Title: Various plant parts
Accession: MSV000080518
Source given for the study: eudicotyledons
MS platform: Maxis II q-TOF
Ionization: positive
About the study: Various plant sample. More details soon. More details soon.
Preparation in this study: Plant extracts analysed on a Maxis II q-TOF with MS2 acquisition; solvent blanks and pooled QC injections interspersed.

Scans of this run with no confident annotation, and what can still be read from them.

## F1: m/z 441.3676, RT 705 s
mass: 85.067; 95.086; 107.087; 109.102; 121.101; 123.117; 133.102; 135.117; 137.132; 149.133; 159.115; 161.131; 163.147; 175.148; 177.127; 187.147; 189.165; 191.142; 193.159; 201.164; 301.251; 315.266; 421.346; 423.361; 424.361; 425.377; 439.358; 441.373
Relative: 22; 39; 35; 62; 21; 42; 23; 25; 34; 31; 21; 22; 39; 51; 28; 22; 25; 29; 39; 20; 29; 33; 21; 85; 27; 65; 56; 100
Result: The ion is C30H49O2+. This scan alone may not settle the call.
Assigned peaks: 441.373 = C30H49O2+ (precursor); 423.361 = C30H47O+ (loss of H2O); 315.266 = C22H35O+; 301.251 = C21H33O+; 201.164 = C15H21+; 193.159 = C13H21O+; 191.142 = C13H19O+; 189.165 = C14H21+; 187.147 = C14H19+; 177.127 = C12H17O+; 159.115 = C12H15+; 137.132 = C10H17+; 133.102 = C10H13+; 109.102 = C8H13+; 107.087 = C8H11+; 95.086 = C7H11+

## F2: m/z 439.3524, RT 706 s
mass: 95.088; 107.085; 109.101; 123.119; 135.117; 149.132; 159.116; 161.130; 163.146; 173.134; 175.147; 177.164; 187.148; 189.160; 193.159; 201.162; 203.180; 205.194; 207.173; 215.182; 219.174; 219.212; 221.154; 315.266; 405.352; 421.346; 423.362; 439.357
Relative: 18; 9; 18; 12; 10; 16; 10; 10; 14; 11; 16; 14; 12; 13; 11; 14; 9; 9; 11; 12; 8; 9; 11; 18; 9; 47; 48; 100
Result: Ion formula probably C30H47O2+. This scan alone may not settle the call.
Assigned peaks: 439.357 = C30H47O2+ (precursor); 421.346 = C30H45O+ (loss of H2O); 315.266 = C22H35O+; 221.154 = C14H21O2+; 219.212 = C16H27+; 219.174 = C15H23O+; 207.173 = C14H23O+; 205.194 = C15H25+; 203.180 = C15H23+; 201.162 = C15H21+; 193.159 = C13H21O+; 187.148 = C14H19+; 177.164 = C13H21+; 173.134 = C13H17+; 159.116 = C12H15+; 109.101 = C8H13+; 107.085 = C8H11+

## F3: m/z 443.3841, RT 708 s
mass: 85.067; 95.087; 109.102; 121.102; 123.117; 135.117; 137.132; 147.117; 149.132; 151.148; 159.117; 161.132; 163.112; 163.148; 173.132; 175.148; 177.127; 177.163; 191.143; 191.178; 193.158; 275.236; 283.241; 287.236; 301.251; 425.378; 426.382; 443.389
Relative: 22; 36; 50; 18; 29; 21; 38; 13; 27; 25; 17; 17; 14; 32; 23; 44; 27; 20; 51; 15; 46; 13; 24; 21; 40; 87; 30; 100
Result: Ion C30H51O2+, likely [M+H]+ of C30H50O2; structure open. This scan alone may not settle the call.
Assigned peaks: 443.389 = C30H51O2+ (precursor); 425.378 = C30H49O+ (loss of H2O); 301.251 = C21H33O+; 287.236 = C20H31O+; 283.241 = C21H31+; 275.236 = C19H31O+; 193.158 = C13H21O+; 191.143 = C13H19O+; 177.163 = C13H21+; 177.127 = C12H17O+; 173.132 = C13H17+; 163.112 = C11H15O+; 159.117 = C12H15+; 151.148 = C11H19+; 147.117 = C11H15+; 137.132 = C10H17+; 109.102 = C8H13+; 95.087 = C7H11+

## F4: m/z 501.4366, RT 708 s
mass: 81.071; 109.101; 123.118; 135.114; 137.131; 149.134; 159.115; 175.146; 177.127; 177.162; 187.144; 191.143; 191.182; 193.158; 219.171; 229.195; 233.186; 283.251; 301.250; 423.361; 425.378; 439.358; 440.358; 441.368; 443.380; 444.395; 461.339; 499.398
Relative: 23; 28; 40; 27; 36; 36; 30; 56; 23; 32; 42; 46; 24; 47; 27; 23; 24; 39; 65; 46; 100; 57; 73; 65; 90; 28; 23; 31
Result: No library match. Formula: undetermined. By mass alone: 81.071 C6H9+.

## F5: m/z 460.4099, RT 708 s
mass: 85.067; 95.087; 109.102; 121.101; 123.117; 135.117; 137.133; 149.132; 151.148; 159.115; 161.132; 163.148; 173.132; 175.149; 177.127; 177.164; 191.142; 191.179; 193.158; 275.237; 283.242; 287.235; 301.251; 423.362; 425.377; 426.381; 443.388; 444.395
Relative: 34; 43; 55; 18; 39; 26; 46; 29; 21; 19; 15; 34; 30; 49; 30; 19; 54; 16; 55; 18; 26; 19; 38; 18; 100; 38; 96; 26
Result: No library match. Candidate ion formulas, none certain: C30H54NO2+ (score 0.24, explains 92%). By mass alone: 109.102 C8H13+, 95.087 C7H11+.

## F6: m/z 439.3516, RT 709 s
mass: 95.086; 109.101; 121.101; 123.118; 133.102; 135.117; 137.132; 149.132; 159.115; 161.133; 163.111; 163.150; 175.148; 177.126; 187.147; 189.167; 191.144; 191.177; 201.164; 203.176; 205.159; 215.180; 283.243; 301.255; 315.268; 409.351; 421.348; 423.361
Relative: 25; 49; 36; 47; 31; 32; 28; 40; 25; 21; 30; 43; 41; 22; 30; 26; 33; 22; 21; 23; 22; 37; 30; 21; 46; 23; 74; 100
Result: Ion formula probably C30H47O2+. This scan alone may not settle the call.
Assigned peaks: 421.348 = C30H45O+ (loss of H2O); 315.268 = C22H35O+; 301.255 = C21H33O+; 283.243 = C21H31+; 215.180 = C16H23+; 205.159 = C14H21O+; 201.164 = C15H21+; 191.144 = C13H19O+; 187.147 = C14H19+; 177.126 = C12H17O+; 163.111 = C11H15O+; 159.115 = C12H15+; 137.132 = C10H17+; 133.102 = C10H13+; 109.101 = C8H13+; 95.086 = C7H11+

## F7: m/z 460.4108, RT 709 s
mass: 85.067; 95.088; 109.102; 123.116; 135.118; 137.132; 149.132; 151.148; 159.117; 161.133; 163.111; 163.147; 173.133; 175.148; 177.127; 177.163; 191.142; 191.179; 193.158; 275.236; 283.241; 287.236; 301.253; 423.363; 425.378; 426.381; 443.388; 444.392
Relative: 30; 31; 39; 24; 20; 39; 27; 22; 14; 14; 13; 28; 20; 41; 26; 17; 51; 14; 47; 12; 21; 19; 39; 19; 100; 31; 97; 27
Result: Ion formula probably C30H54NO2+. This ion alone may not settle the call.
Assigned peaks: 443.388 = C30H51O2+ (loss of NH3); 425.378 = C30H49O+ (loss of H2O + NH3); 301.253 = C21H33O+; 287.236 = C20H31O+; 275.236 = C19H31O+; 193.158 = C13H21O+; 191.142 = C13H19O+; 177.163 = C13H21+; 177.127 = C12H17O+; 173.133 = C13H17+; 163.111 = C11H15O+; 159.117 = C12H15+; 151.148 = C11H19+; 137.132 = C10H17+; 109.102 = C8H13+

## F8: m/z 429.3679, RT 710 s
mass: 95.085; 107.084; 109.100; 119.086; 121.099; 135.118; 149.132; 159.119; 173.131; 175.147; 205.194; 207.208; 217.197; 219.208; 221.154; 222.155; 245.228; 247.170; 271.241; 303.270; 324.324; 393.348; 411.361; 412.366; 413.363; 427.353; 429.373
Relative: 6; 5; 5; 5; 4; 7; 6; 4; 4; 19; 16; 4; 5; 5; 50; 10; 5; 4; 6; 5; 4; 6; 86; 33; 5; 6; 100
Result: Ion C29H49O2+, likely [M+H]+ of C29H48O2; structure open. This scan alone may not settle the call.
Assigned peaks: 429.373 = C29H49O2+ (precursor); 411.361 = C29H47O+ (loss of H2O); 393.348 = C29H45+ (loss of 2 H2O); 303.270 = C21H35O+; 271.241 = C20H31+; 247.170 = C16H23O2+; 245.228 = C18H29+; 221.154 = C14H21O2+; 219.208 = C16H27+; 217.197 = C16H25+; 207.208 = C15H27+; 205.194 = C15H25+; 173.131 = C13H17+; 119.086 = C9H11+; 109.100 = C8H13+; 107.084 = C8H11+; 95.085 = C7H11+

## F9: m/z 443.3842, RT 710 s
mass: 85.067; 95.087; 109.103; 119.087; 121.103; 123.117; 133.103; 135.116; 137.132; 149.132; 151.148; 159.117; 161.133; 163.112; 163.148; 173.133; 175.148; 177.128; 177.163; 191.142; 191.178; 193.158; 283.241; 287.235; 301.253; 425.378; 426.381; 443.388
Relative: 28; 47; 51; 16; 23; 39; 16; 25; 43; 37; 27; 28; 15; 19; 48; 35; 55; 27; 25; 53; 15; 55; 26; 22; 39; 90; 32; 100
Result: Ion C30H51O2+, likely [M+H]+ of C30H50O2; structure open. This scan alone may not settle the call.
Assigned peaks: 443.388 = C30H51O2+ (precursor); 425.378 = C30H49O+ (loss of H2O); 301.253 = C21H33O+; 287.235 = C20H31O+; 283.241 = C21H31+; 193.158 = C13H21O+; 191.142 = C13H19O+; 177.163 = C13H21+; 177.128 = C12H17O+; 173.133 = C13H17+; 163.112 = C11H15O+; 159.117 = C12H15+; 151.148 = C11H19+; 137.132 = C10H17+; 109.103 = C8H13+; 95.087 = C7H11+

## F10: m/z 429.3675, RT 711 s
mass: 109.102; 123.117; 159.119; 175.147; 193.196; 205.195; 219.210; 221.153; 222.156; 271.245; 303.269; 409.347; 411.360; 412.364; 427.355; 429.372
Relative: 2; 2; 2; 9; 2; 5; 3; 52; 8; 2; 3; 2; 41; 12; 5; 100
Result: Ion C29H49O2+, likely [M+H]+ of C29H48O2; structure open. This scan alone may not settle the call.
Assigned peaks: 429.372 = C29H49O2+ (precursor); 411.360 = C29H47O+ (loss of H2O); 303.269 = C21H35O+; 271.245 = C20H31+; 221.153 = C14H21O2+; 219.210 = C16H27+; 205.195 = C15H25+; 193.196 = C14H25+; 109.102 = C8H13+

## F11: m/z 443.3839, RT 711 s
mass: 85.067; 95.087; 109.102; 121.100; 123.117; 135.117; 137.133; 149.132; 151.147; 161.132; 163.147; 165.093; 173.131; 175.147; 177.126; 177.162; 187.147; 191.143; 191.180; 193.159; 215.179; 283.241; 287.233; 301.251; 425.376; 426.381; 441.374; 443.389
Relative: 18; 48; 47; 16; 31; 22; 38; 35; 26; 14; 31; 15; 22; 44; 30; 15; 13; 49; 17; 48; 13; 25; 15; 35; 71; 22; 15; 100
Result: Ion C30H51O2+, likely [M+H]+ of C30H50O2; structure open. This scan alone may not settle the call.
Assigned peaks: 443.389 = C30H51O2+ (precursor); 425.376 = C30H49O+ (loss of H2O); 301.251 = C21H33O+; 287.233 = C20H31O+; 283.241 = C21H31+; 215.179 = C16H23+; 193.159 = C13H21O+; 191.143 = C13H19O+; 187.147 = C14H19+; 177.162 = C13H21+; 177.126 = C12H17O+; 173.131 = C13H17+; 151.147 = C11H19+; 137.133 = C10H17+; 109.102 = C8H13+; 95.087 = C7H11+

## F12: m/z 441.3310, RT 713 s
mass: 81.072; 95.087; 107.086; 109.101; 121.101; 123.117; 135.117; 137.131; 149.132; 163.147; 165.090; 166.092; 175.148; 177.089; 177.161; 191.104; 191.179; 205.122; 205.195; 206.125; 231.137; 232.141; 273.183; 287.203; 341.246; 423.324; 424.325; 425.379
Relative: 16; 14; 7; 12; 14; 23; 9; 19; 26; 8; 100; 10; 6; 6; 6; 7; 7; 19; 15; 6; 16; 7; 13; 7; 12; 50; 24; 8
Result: Tentatively Vatiquinone, CC(C)=CCCC(C)=CCCC(C)=CCCC(C)(O)CCC1=C(C)C(=O)C(C)=C(C)C1=O or a related isomer (C29H44O3, [M+H]+). Class: Prenol lipids.
Assigned peaks: 423.324 = C29H43O2+ (loss of H2O); 341.246 = C23H33O2+; 287.203 = C19H27O2+; 273.183 = C18H25O2+; 231.137 = C15H19O2+; 205.195 = C15H25+; 205.122 = C13H17O2+; 191.104 = C12H15O2+; 177.161 = C13H21+; 177.089 = C11H13O2+; 165.090 = C10H13O2+; 137.131 = C10H17+; 109.101 = C8H13+; 107.086 = C8H11+
Candidates for C29H44O3 [M+H]+, with the chance of each: Vatiquinone, CC(C)=CCCC(C)=CCCC(C)=CCCC(C)(O)CCC1=C(C)C(=O)C(C)=C(C)C1=O 0.33; CC(C)=CCCC(C)=CCCC(C)=CCCC1(C)CCc2c(CO)c(O)c(C)c(C)c2O1 0.05; 13'-hydroxy-alpha-tocotrienol, CC(=CCCC(C)=CCCC(C)=CCCC1(C)CCc2c(C)c(O)c(C)c(C)c2O1)CO 0.05; CCC(C)=CCCC(C)=CCCC(C)=CCC(C)(O)CCC1=C(C)C(=O)C(C)=C(C)C1=O 0.03; something else 0.54

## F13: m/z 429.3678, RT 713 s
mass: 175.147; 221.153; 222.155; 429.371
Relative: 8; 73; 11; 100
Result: Ion formula probably C29H49O2+. This scan alone may not settle the call.
Assigned peaks: 429.371 = C29H49O2+ (precursor); 221.153 = C14H21O2+

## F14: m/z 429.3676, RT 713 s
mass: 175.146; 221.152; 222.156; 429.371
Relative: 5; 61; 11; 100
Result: Ion formula probably C29H49O2+. This scan alone may not settle the call.
Assigned peaks: 429.371 = C29H49O2+ (precursor); 221.152 = C14H21O2+

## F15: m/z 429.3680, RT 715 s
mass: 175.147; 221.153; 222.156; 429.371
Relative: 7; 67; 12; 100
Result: Ion formula probably C29H49O2+. This scan alone may not settle the call.
Assigned peaks: 429.371 = C29H49O2+ (precursor); 221.153 = C14H21O2+

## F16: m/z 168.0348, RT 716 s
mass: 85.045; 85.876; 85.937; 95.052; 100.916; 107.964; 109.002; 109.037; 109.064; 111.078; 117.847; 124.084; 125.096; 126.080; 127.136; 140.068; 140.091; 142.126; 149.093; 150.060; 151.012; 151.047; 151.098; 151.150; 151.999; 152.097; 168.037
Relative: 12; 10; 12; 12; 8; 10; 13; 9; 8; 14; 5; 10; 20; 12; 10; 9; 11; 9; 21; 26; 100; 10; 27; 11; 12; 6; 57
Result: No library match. Formula: undetermined.

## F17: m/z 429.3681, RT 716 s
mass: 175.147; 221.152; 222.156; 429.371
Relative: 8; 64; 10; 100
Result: Ion formula probably C29H49O2+. This scan alone may not settle the call.
Assigned peaks: 429.371 = C29H49O2+ (precursor); 221.152 = C14H21O2+

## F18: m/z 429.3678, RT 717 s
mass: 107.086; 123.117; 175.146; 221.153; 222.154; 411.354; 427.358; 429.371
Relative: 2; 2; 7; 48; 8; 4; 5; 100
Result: Ion C29H49O2+, likely [M+H]+ of C29H48O2; structure open. This scan alone may not settle the call.
Assigned peaks: 429.371 = C29H49O2+ (precursor); 221.153 = C14H21O2+; 107.086 = C8H11+

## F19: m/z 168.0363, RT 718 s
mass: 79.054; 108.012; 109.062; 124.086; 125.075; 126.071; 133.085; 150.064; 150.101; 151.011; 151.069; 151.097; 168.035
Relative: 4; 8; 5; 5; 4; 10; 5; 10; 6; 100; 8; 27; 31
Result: Ion formula probably C4H7N3NaO3+.
Assigned peaks: 151.011 = C4H4N2NaO3+ (loss of NH3)
